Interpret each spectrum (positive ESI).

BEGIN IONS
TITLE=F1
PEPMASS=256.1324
111.0798 3 C7H11O+
119.0751 6
120.0793 1
134.0982 27
135.0792 2 C9H11O+
135.1004 3
137.0980 1
138.0942 2
141.0663 2
145.0848 1
145.1013 2 C11H13+
154.0738 2
161.0837 1
166.0872 1 C9H12NO2+
167.0806 1
169.0928 1
177.1015 1
180.0864 2
181.0934 2
182.0977 6 C13H12N+
183.0964 2
194.0968 2 C14H12N+
196.0573 2
196.1165 4
197.1191 15
198.1211 3
210.1277 3 C15H16N+
212.1426 14 C15H18N+
224.1440 4
225.1326 2
238.1264 2
241.1112 8
242.1104 2
250.1626 1
254.1920 2
256.1313 100 precursor
END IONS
Best ion formula, uncertain: C16H18NO2+. Confidence 0.55. RT = 2.5 min.
Ranked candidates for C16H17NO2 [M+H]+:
  4-[2-(5-ethyl-2-pyridinyl)ethoxy]benzaldehyde, CCc1ccc(CCOc2ccc(C=O)cc2)nc1: 0.21
  4-[(2,3,5-trimethyl-4-pyridinyl)methyl]benzoic acid, Cc1cnc(C)c(C)c1Cc1ccc(C(=O)O)cc1: 0.04
  none of these: 0.75

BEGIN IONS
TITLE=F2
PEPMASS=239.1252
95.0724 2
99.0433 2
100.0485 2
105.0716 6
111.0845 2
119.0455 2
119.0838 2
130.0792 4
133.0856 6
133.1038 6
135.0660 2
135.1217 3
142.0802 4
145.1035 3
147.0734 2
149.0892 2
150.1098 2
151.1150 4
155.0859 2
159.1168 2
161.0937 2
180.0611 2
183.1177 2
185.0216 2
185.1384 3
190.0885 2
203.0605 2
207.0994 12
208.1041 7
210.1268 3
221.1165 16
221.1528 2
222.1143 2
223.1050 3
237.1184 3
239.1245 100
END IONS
Precursor loses H2O to 221.1165, CH4O to 207.0994. RT = 2.9 min

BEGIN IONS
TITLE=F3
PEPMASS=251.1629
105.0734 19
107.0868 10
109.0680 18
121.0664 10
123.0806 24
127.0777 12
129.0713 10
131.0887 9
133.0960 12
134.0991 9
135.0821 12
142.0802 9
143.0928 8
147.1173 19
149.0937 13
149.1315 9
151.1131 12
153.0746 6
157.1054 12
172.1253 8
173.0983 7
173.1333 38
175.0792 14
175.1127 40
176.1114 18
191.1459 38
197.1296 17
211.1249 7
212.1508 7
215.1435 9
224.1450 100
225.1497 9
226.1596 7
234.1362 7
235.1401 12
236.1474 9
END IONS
Best ion formula, uncertain: C15H23O3+. Much of the strong signal is not assigned to this ion. RT = 3.3 min

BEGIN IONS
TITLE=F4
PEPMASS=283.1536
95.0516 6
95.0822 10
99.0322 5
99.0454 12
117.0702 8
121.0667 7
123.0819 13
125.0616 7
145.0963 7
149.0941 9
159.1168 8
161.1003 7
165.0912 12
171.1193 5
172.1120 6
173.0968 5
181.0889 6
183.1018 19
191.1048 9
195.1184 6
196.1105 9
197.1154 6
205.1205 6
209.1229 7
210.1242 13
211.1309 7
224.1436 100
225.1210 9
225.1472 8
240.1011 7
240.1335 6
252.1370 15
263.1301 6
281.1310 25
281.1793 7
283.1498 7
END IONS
Best ion formula, uncertain: C15H23O5+. Much of the strong signal is not assigned to this ion. RT = 3.4 min

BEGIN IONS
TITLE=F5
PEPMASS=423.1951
223.0934 100 C10H16NaO4+
224.0990 11
225.1095 18 C10H18NaO4+
END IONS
Best ion formula, uncertain: C20H32NaO8+. Confidence 0.70. RT = 1.7 min

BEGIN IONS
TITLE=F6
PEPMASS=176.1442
104.0558 4
105.0583 3
117.0605 5
118.0666 3
119.0734 4
131.0728 9
132.0508 4
132.0759 13
133.0647 3
133.0883 6
134.0730 3
134.0976 6 C9H12N+
142.0784 2
145.0841 6
146.0970 76 C10H12N+
147.1034 13
148.1118 14 C10H14N+
149.1148 4
150.1187 3
160.1122 27 C11H14N+
161.0670 2
161.1210 30
162.1248 9
172.1080 2
174.1015 4
176.1434 100 precursor
END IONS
The ion is C12H18N+. A better scan would help confirm this. Confidence 0.97. RT = 3.0 min

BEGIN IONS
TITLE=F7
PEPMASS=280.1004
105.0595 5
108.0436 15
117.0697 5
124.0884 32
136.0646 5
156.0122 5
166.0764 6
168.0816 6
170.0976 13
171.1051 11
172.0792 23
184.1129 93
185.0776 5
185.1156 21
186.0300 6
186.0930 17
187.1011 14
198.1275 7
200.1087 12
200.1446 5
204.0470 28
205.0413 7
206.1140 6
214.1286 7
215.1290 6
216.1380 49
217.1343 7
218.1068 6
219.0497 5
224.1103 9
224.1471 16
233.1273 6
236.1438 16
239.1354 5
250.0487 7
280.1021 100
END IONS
Ranked ion formulas (unconfirmed): C14H18NO3S+ (score 0.63, explains 78%). If right, neutral C14H17NO3S, [M+H]+. Under C14H18NO3S+: main product ions: 224.1103 C12H18NOS+, 216.1380 C14H18NO+, 204.0470 C11H10NOS+, 200.1446 C14H18N+, 198.1275 C14H16N+, 184.1129 C13H14N+, 172.0792 C8H14NOS+, 170.0976 C12H12N+, 168.0816 C12H10N+, 156.0122 C6H6NO2S+, 117.0697 C9H9+, 108.0436 C6H6NO+. RT = 2.8 min

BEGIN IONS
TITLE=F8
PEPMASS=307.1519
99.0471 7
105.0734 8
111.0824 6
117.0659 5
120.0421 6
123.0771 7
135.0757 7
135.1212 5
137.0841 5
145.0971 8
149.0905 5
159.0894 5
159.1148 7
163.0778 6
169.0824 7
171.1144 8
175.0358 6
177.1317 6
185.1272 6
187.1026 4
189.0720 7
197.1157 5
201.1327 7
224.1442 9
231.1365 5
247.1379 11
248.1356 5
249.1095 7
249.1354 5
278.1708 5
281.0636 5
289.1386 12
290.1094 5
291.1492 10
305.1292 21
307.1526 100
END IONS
Best ion formula, uncertain: C15H24NaO5+. The call may need more than this one scan. RT = 3.5 min

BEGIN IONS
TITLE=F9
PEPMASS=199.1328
95.0857 7 C7H11+
97.0646 10 C6H9O+
103.0568 6
105.0710 13 C8H9+
106.0761 6
107.0811 14
108.0485 6
109.0659 46 C7H9O+
110.0899 5
111.0815 5 C7H11O+
116.0714 9
121.0701 15
121.1019 11 C9H13+
123.0491 7
123.0805 100 C8H11O+
124.0888 7
125.0927 6
128.0641 8
129.0697 6 C10H9+
131.0837 13
138.0529 5
139.1097 8
149.0986 7
167.1118 6
168.0882 10
169.0811 7
181.0607 5
183.1080 7
END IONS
Best ion formula, uncertain: C11H19O3+. Confidence 0.80. RT = 2.9 min.
Ranked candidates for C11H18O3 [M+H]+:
  C=CC1(C)CC(O)C2OC(C)(C)OC21: 0.08
  CC1(C)OC2CC3CC(O)CC3C2O1: 0.03
  none of these: 0.89

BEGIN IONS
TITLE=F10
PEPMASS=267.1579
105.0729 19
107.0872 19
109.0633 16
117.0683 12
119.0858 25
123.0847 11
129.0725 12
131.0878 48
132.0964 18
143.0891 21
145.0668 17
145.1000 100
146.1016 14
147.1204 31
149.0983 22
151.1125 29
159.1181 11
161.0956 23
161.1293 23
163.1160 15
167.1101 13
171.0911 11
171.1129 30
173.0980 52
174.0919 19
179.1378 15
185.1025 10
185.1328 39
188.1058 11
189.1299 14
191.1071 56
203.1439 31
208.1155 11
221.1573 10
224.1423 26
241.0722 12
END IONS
The ion is C15H23O4+. Much of the strong signal is not assigned to this ion. RT = 2.9 min

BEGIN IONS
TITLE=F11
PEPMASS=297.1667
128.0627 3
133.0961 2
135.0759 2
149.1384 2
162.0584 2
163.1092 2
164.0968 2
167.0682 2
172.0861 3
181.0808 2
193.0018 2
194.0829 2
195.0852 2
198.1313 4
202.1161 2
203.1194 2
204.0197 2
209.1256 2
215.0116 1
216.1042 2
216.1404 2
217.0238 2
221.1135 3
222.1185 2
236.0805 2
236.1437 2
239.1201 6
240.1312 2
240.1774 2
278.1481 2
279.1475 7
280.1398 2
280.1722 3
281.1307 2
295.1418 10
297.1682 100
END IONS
Precursor loses NH3 to 280.1398. Low-mass fragments fit 149.1384 C5H17N4O+, 133.0961 C5H13N2O2+. RT = 2.9 min

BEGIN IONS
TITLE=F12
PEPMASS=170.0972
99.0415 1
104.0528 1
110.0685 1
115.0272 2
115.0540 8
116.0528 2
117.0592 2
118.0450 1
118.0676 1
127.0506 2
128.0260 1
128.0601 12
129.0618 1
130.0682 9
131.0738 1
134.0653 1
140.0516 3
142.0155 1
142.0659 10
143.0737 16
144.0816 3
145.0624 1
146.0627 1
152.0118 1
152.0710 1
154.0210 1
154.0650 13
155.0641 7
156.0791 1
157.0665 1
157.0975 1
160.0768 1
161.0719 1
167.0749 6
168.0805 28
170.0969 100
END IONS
The ion is C12H12N+. A better scan would help confirm this. RT = 3.4 min

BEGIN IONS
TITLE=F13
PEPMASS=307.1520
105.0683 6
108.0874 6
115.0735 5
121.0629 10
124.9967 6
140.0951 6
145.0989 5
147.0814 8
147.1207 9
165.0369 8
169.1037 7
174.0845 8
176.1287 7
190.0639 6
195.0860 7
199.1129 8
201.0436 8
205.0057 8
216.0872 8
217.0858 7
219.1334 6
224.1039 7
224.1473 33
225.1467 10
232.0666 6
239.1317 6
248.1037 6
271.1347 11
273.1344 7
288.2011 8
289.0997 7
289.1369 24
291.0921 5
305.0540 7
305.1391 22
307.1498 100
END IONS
Precursor loses C3H9NO2 to 216.0872, C6H10O5 to 145.0989. RT = 3.0 min

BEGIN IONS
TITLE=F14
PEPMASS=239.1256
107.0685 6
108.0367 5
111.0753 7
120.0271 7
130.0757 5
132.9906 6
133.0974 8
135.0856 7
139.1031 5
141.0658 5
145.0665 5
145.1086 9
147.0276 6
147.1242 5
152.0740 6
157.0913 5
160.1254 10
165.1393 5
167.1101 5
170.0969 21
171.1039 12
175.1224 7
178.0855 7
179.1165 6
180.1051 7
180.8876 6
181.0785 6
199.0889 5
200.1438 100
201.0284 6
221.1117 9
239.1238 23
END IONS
Low-mass fragments fit 170.0969 C12H12N+, 107.0685 C4H11O3+. RT = 3.4 min

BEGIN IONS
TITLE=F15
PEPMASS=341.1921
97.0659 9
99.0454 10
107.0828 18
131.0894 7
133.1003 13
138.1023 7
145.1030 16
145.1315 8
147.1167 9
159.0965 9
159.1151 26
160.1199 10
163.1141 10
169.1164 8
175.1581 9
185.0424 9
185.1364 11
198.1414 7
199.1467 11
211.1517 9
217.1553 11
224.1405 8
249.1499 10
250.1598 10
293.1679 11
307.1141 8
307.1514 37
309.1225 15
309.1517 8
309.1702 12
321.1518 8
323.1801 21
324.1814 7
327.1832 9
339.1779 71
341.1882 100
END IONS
Precursor loses H2O to 323.1801. Low-mass fragments fit 147.1167 C11H15+, 99.0454 C5H7O2+, 97.0659 C6H9O+. RT = 3.0 min

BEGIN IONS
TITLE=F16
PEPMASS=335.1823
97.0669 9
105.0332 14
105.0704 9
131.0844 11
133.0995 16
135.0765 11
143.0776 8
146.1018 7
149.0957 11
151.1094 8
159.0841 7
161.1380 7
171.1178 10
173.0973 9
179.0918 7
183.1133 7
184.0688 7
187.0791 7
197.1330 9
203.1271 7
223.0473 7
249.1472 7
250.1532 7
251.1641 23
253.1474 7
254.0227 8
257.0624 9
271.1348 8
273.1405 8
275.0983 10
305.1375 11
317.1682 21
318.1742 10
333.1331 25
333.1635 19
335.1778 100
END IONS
Low-mass fragments fit 161.1380 C6H17N4O+, 105.0704 C8H9+. RT = 3.5 min

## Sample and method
Source given for the study: animalia
MS platform: maXis
Preparation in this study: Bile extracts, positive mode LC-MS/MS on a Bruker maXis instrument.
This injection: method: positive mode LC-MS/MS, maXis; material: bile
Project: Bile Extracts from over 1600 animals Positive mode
